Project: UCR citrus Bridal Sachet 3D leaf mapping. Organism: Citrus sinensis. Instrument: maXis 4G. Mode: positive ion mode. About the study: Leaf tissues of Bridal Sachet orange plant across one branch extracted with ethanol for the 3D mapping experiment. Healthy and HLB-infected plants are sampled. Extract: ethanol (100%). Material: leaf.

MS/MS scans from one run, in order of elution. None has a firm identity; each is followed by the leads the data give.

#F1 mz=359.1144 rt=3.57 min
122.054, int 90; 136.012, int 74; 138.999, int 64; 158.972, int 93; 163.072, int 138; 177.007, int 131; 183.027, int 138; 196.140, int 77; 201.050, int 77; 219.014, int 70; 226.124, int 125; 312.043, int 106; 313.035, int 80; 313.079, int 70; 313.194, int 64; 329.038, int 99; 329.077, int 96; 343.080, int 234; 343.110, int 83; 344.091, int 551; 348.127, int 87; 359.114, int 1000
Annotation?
Composition C19H19O7+; not identified further. This scan alone may not settle the call.

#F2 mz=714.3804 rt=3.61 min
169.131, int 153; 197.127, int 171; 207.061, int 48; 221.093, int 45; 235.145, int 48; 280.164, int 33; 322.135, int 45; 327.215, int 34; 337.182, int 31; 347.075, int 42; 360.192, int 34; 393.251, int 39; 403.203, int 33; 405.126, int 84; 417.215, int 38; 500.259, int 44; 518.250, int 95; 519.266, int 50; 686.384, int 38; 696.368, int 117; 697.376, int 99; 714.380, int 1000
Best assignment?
Likely formula C35H51N7O9 ([M+H]+, ion C35H52N7O9+). Class: Carboxylic acids and derivatives. This scan alone may not settle the call. Confidence 0.92.
Chance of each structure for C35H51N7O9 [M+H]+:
  CC(C)C1NC(=O)C2CCCN2C(=O)C(C(C)C)NC(=O)C2CCCN2C(=O)C(C(C)O)NC(=O)CNC(=O)C(Cc2ccc(O)cc2)NC1=O (in silico), p=0.19
  none of these, p=0.81
Peak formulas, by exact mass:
  m/z 197.127 C10H17N2O2+
  m/z 280.164 C14H22N3O3+
  m/z 405.126 C19H21N2O8+
  m/z 686.384 C34H52N7O8+ (CO lost)
  m/z 696.368 C35H50N7O8+ (H2O lost)
  m/z 714.380 C35H52N7O9+ precursor

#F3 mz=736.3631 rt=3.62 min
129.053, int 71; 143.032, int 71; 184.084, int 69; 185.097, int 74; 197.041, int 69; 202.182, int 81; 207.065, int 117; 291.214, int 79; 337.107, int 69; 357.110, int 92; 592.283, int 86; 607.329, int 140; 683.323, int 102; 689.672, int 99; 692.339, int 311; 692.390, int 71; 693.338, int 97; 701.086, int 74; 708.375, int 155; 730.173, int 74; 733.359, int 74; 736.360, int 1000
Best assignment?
Likely formula C35H51N7O9 ([M+Na]+, ion C35H51N7NaO9+). Class: Carboxylic acids and derivatives. This ion alone may not settle the call. Confidence 0.92.

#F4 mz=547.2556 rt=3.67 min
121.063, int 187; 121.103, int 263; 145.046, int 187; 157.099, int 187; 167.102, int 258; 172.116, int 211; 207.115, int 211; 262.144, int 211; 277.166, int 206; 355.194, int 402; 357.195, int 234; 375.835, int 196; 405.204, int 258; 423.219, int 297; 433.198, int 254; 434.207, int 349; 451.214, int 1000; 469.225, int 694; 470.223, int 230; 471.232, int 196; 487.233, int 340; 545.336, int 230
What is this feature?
Tentative composition C29H39O10+. Confidence 0.59.
Peak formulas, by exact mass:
  m/z 121.063 C8H9O+
  m/z 207.115 C16H15+
  m/z 277.166 C13H25O6+
  m/z 355.194 C15H31O9+
  m/z 405.204 C26H29O4+
  m/z 433.198 C27H29O5+
  m/z 451.214 C27H31O6+ (C2H8O4 lost)
  m/z 487.233 C27H35O8+ (C2H4O2 lost)

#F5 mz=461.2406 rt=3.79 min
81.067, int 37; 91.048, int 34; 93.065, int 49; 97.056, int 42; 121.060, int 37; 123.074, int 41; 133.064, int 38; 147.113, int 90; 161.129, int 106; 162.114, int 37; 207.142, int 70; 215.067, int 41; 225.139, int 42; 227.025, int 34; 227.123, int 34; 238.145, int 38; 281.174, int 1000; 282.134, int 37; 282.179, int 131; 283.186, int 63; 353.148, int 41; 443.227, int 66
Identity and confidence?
Precursor loses C6H12O6 to 281.174. No confident formula. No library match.

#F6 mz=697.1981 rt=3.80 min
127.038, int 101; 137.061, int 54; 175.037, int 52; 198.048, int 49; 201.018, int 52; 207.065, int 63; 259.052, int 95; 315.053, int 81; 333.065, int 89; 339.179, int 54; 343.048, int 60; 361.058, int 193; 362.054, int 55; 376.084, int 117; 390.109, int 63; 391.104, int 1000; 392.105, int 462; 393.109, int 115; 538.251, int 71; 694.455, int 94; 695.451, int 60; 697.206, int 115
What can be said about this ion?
Likely formula C31H36O18 ([M+H]+, ion C31H37O18+). Confidence 0.78.
Chance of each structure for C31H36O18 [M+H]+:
  COc1cc(-c2oc3c(OC)c(O)c(OC)c(OC)c3c(=O)c2OC2OC(COC(=O)CC(C)(O)CC(=O)O)C(O)C(O)C2O)ccc1O, p=0.38
  none of these, p=0.62
Peak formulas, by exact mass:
  m/z 127.038 C6H7O3+
  m/z 137.061 C8H9O2+
  m/z 175.037 C10H7O3+
  m/z 207.065 C11H11O4+
  m/z 315.053 C9H15O12+
  m/z 333.065 C9H17O13+
  m/z 339.179 C18H27O6+
  m/z 343.048 C10H15O13+
  m/z 361.058 C10H17O14+

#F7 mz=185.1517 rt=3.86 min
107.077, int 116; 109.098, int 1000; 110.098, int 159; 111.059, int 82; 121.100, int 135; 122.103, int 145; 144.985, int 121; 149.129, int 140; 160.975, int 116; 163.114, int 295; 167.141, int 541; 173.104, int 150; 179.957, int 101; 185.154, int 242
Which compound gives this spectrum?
Composition C11H21O2+; not identified further. This scan alone may not settle the call. Much of the strong signal is not assigned to this ion.

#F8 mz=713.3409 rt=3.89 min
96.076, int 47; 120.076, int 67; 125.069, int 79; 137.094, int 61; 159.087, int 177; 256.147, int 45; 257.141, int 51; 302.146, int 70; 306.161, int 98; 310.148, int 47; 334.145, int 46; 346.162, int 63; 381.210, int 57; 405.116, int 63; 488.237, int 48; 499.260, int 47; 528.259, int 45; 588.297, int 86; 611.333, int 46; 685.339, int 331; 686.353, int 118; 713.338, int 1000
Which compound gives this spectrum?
Likely formula C37H44N8O7 ([M+H]+, ion C37H45N8O7+). Class: Carboxylic acids and derivatives. This scan alone may not settle the call. Confidence 0.93.
Chance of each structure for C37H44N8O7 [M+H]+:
  CC1NC(=O)CNC(=O)CNC(=O)C(Cc2ccccc2)NC(=O)C(Cc2c[nH]c3ccccc23)NC(=O)C2CCCN2C(=O)C2CCCN2C1=O (in silico), p=0.19
  none of these, p=0.81
Peak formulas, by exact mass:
  m/z 120.076 C3H10N3O2+
  m/z 159.087 C5H11N4O2+
  m/z 302.146 C11H20N5O5+
  m/z 306.161 C19H20N3O+
  m/z 685.339 C36H45N8O6+ (CO lost)
  m/z 713.338 C37H45N8O7+ precursor
